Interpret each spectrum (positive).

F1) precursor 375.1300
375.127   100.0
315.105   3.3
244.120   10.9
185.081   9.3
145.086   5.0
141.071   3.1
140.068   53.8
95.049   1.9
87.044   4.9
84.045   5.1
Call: Small ions: 87.044 C4H7O2+, 84.045 C4H6NO+. tR 96 s.

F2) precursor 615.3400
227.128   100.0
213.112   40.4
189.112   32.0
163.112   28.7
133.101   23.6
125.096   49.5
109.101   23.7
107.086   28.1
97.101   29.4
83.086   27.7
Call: Small ions: 133.101 C10H13+, 109.101 C8H13+, 107.086 C8H11+, 97.101 C7H13+, 83.086 C6H11+. Formula candidates: C31H51O12+, score 0.12. tR 220 s.

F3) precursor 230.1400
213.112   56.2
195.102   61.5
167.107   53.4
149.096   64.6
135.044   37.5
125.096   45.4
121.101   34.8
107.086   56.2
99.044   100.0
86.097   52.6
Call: Best ion formula, uncertain: C11H20NO4+. tR 120 s.
Annotated peaks: 86.097 = C5H12N+; 99.044 = C5H7O2+; 107.086 = C8H11+; 121.101 = C9H13+; 135.044 = C8H7O2+ (loss of C3H13NO2); 149.096 = C10H13O+ (loss of CH7NO3); 167.107 = C10H15O2+ (loss of CH5NO2); 195.102 = C11H15O3+ (loss of H2O + NH3); 213.112 = C11H17O4+ (loss of NH3)

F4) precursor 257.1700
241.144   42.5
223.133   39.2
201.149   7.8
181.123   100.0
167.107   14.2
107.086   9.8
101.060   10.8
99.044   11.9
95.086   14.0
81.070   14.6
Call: Small ions: 107.086 C8H11+, 95.086 C7H11+, 81.070 C6H9+. tR 161 s.

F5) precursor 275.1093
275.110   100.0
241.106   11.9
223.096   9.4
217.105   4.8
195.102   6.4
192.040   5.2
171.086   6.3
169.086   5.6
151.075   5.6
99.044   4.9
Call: Probably not a sample metabolite as such: calcium adduct ion, CaC10H23N2O2S+. tR 58 s.

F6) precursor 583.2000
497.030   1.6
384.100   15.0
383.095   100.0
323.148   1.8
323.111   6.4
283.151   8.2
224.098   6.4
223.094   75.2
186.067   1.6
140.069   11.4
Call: Ion C25H36NaO14+, likely [M+Na]+ of C25H36O14; structure open. tR 87 s.
Annotated peaks: 223.094 = C10H16NaO4+; 283.151 = C13H24NaO5+

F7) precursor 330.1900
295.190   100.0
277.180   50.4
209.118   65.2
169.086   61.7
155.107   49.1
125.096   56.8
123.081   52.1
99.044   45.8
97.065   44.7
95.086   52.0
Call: Ion C16H28NO6+, likely [M+NH4]+ of C16H24O6; structure open. tR 158 s.
Annotated peaks: 95.086 = C7H11+; 97.065 = C6H9O+; 99.044 = C5H7O2+; 155.107 = C9H15O2+; 169.086 = C9H13O3+; 209.118 = C12H17O3+

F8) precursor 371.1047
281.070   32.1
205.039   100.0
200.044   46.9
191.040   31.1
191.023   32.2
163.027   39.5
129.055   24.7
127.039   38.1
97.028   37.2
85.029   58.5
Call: Losses from the precursor: C6H12O6 to 191.040. Small ions: 127.039 C6H7O3+, 85.029 C4H5O2+. tR 20 s.

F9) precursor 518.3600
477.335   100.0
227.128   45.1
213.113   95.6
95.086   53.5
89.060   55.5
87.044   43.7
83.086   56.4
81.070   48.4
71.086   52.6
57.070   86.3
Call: Small ions: 95.086 C7H11+, 89.060 C4H9O2+, 87.044 C4H7O2+, 83.086 C6H11+, 81.070 C6H9+, 71.086 C5H11+, 57.070 C4H9+. Formula candidates: C27H53NO6P+, score 0.46. tR 302 s.

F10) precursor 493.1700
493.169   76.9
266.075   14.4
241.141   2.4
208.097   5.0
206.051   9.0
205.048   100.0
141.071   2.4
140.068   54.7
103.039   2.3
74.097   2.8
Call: Ion C22H30NaO11+, likely [M+Na]+ of C22H30O11; structure open. A better scan would help confirm this. tR 95 s.
Chance of each structure for C22H30O11 [M+Na]+: COc1cc(C(O)C(CO)Oc2c(OC)cc(C(O)C(O)CO)cc2OC)cc(OC)c1O (in silico): 0.15; something else: 0.85
Annotated peaks: 205.048 = C9H10NaO4+; 266.075 = C11H15NaO6+•; 493.169 = C22H30NaO11+ (precursor)

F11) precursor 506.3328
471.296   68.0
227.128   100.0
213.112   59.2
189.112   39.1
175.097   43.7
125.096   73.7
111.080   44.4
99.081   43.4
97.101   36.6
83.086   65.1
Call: Ion C25H48NO9+, likely [M+NH4]+ of C25H44O9; structure open. tR 241 s.
Annotated peaks: 83.086 = C6H11+; 97.101 = C7H13+; 99.081 = C6H11O+; 111.080 = C7H11O+; 175.097 = C8H15O4+; 189.112 = C9H17O4+; 213.112 = C11H17O4+; 227.128 = C12H19O4+; 471.296 = C25H43O8+ (loss of H2O + NH3)

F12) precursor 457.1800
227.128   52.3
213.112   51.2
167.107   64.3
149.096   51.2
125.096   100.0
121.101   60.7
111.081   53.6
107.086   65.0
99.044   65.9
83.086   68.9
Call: Small ions: 121.101 C9H13+, 107.086 C8H11+, 83.086 C6H11+. Formula candidates: C24H29N2O5S+, score 0.10. tR 174 s.

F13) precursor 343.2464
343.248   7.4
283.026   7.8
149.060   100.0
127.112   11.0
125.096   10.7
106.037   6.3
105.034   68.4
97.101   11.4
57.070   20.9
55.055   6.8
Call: Best ion formula, uncertain: C19H35O5+. A better scan would help confirm this. tR 226 s.
Annotated peaks: 55.055 = C4H7+; 57.070 = C4H9+; 97.101 = C7H13+; 105.034 = C7H5O+; 127.112 = C8H15O+; 149.060 = C9H9O2+; 343.248 = C19H35O5+ (precursor)

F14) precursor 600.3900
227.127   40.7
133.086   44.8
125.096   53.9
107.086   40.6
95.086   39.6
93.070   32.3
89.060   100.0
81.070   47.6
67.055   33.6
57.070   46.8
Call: Formula candidates: C35H54NO7+, score 0.54. Under C35H54NO7+: assigned ions: 227.127 C12H19O4+, 107.086 C8H11+, 95.086 C7H11+, 93.070 C7H9+, 81.070 C6H9+, 67.055 C5H7+, 57.070 C4H9+. tR 244 s.

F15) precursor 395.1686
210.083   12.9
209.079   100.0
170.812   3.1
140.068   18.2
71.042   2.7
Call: Best ion formula, uncertain: C18H28NaO8+. tR 49 s.
Annotated peaks: 209.079 = C9H14NaO4+

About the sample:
Species: Homo sapiens
Instrument: Q Exactive
Study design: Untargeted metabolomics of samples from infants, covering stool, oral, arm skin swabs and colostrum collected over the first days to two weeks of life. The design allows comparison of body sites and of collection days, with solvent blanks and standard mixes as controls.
Material: oral cavity swab
Extract: ethanol-water (9:1)
Method: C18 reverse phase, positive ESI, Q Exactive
Time: day 4
Keywords: SEED, untargeted metabolomics, fecal
